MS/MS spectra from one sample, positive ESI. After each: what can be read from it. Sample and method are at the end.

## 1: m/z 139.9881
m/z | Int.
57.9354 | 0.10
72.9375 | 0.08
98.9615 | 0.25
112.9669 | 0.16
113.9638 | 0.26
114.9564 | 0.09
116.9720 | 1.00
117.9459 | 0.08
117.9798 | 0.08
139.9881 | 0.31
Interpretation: Reads as inorganic or metal-containing ion. Confidence 0.80. Retention time: 3.7 min.

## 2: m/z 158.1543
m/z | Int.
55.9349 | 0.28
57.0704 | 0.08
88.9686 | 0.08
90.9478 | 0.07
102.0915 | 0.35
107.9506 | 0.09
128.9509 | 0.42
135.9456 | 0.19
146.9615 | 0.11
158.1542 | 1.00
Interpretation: Ion C9H20NO+, likely [M+H]+ of C9H19NO; structure open. Retention time: 3.9 min.

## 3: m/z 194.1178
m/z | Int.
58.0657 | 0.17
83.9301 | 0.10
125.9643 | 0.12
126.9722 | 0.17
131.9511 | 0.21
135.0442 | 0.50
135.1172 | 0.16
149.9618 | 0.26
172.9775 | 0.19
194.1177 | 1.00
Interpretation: The ion is C11H16NO2+. A better scan would help confirm this. Retention time: 3.8 min.

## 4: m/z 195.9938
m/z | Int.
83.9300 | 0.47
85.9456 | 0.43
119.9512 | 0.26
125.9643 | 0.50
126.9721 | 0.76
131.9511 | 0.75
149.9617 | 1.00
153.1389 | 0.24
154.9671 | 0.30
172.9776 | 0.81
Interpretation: Reads as inorganic or metal-containing ion. Confidence 0.80. Retention time: 3.7 min.

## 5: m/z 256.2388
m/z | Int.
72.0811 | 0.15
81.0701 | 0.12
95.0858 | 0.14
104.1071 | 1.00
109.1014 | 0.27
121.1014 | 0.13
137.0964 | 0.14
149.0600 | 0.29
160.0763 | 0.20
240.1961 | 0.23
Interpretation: Small ions: 109.1014 C8H13+, 104.1071 C5H14NO+, 95.0858 C7H11+, 81.0701 C6H9+, 72.0811 C4H10N+. Often a marker: 104.1071 (choline); isomers are possible. Tentative formulas, best first: C14H30N3O+ (score 0.21, explains 70%). Retention time: 3.9 min.

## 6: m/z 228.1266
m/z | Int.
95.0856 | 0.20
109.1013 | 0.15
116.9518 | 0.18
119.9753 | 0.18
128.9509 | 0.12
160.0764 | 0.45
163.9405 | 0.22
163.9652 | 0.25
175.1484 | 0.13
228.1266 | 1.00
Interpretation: Small ions: 109.1013 C8H13+, 95.0856 C7H11+. Retention time: 3.8 min.

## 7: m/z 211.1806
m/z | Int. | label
57.0705 | 0.07 | C4H9+
72.0812 | 1.00 | C4H10N+
73.0400 | 0.04 | C2H5N2O+
85.1013 | 0.12 | C6H13+
100.1122 | 0.28 | C6H14N+
105.0336 | 0.24 | C7H5O+
149.0600 | 0.45 | 
150.0633 | 0.04 | 
184.1697 | 0.08 | C11H22NO+ (HCN lost)
211.1807 | 0.05 | precursor
Interpretation: Ion C12H23N2O+, likely [M+H]+ of C12H22N2O; structure open. Confidence 0.83. Retention time: 3.8 min.

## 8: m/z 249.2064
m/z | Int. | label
57.0704 | 0.16 | C4H9+
59.0497 | 1.00 | C3H7O+
95.0128 | 0.20 | 
152.0708 | 0.24 | 
193.1226 | 0.11 | 
203.9384 | 0.09 | 
204.9289 | 0.10 | 
208.9441 | 0.17 | 
226.9551 | 0.09 | 
227.9449 | 0.12 | 
Interpretation: Tentatively Tripropylene glycol butyl ether, CCCCOC(CC)OC(C)COC(O)CC or a related isomer (C13H28O4, [M+H]+). Likely class: Organooxygen compounds. Confidence 0.52. Retention time: 3.9 min.
Structure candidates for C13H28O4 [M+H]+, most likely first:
  Tripropylene glycol butyl ether, CCCCOC(CC)OC(C)COC(O)CC, p=0.05
  Tri(propylene glycol) butyl ether, CCCCOCC(C)OCC(C)OCC(C)O, p=0.04
  2-[2-[2-(2-methylpropoxy)propoxy]propoxy]propan-1-ol, CC(C)COC(C)COC(C)COC(C)CO, p=0.03
  none of these, p=0.88

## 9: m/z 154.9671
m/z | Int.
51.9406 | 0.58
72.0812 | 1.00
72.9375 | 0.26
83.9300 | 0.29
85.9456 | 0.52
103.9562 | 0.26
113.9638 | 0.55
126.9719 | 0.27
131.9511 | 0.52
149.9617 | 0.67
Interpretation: Reads as inorganic or metal-containing ion. Confidence 0.80. Retention time: 3.8 min.

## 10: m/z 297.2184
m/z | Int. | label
74.0968 | 0.06 | C4H12N+
81.0701 | 0.04 | 
178.1228 | 0.06 | C11H16NO+
184.8889 | 0.04 | 
195.1494 | 1.00 | C11H19N2O+
196.1527 | 0.16 | 
256.1914 | 0.06 | C14H26NO3+ (C2H3N lost)
279.2070 | 0.33 | C16H27N2O2+ (H2O lost)
280.2107 | 0.06 | 
297.2179 | 0.05 | precursor
Interpretation: Best ion formula, uncertain: C16H29N2O3+. A better scan would help confirm this. Confidence 0.76. Retention time: 3.7 min.

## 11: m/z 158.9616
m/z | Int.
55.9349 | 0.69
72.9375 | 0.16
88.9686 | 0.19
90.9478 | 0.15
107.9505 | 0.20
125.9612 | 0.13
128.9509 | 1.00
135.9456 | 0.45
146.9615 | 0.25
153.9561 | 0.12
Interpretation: Reads as inorganic or metal-containing ion. Confidence 0.80. Retention time: 3.8 min.

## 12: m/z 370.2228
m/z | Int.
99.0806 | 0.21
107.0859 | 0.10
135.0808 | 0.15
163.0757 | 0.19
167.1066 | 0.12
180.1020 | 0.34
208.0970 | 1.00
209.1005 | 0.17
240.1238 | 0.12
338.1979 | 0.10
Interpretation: Tentative formulas, best first: C19H32NO6+ (score 0.72, explains 77%). Under C19H32NO6+: assigned ions: 240.1238 C12H18NO4+, 208.0970 C11H14NO3+, 180.1020 C10H14NO2+, 167.1066 C10H15O2+, 163.0757 C10H11O2+, 135.0808 C9H11O+, 107.0859 C8H11+, 99.0806 C6H11O+. Retention time: 3.7 min.

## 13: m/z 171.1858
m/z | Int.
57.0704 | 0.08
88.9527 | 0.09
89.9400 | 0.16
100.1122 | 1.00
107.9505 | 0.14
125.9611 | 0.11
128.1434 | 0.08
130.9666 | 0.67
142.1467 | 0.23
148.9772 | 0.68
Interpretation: Ion C10H23N2+, likely [M+H]+ of C10H22N2; structure open. Much of the strong signal is not assigned to this ion. Retention time: 3.8 min.

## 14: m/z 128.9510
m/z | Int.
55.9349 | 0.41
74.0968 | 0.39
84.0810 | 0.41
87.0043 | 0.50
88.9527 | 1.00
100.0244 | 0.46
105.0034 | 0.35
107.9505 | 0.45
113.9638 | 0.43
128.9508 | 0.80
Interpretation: Unassigned. Retention time: 3.8 min.

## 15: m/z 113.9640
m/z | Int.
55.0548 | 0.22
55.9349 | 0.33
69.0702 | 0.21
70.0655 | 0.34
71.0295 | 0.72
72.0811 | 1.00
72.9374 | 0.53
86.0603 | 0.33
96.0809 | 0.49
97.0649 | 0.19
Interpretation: Unassigned. Retention time: 3.7 min.

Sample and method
Source: Mus musculus
Acquired on: Q Exactive
Study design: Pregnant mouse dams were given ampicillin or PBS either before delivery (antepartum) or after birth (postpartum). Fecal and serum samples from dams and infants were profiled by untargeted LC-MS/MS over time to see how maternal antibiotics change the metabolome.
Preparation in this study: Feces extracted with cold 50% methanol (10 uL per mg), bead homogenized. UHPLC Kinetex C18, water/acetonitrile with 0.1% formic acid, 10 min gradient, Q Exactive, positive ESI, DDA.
Method: C18 positive mode DDA Q Exactive
Data set: Maternal Infant Mouse Antibiotics
Accession: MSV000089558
